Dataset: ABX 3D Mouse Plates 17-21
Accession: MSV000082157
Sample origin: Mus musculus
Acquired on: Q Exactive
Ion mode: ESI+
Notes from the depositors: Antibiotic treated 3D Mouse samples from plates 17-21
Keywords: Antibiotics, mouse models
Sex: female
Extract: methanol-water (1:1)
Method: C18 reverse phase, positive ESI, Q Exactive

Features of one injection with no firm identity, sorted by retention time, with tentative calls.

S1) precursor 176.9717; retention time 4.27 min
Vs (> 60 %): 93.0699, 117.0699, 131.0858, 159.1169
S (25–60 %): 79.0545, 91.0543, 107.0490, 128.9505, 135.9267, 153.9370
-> Unknown.

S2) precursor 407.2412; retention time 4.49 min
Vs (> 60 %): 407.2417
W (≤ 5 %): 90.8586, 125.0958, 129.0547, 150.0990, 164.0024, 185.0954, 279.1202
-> Best ion formula, uncertain: C21H36NaO6+. This scan alone may not settle the call. Confidence 0.69.
Peaks:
- 407.2417 = precursor
- 279.1202 = C13H20NaO5+
- 185.0954 = C13H13O+
- 129.0547 = C6H9O3+
- 125.0958 = C8H13O+

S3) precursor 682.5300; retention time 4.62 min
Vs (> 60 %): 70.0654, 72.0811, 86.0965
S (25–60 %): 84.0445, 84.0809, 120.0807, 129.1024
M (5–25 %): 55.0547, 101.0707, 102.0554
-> By mass alone: 129.1024 C6H13N2O+, 120.0807 C8H10N+, 102.0554 C4H8NO2+, 101.0707 C4H9N2O+, 86.0965 C5H12N+, 84.0809 C5H10N+, 84.0445 C4H6NO+, 72.0811 C4H10N+, 70.0654 C4H8N+, 55.0547 C4H7+. Commonly read as 120.0807 (phenylalanine immonium), 86.0965 (leucine or isoleucine immonium), 84.0809 (lysine or pipecolate immonium), though other structures fit. Formula candidates: C45H68N3O2+ (score 0.25, explains 91%).
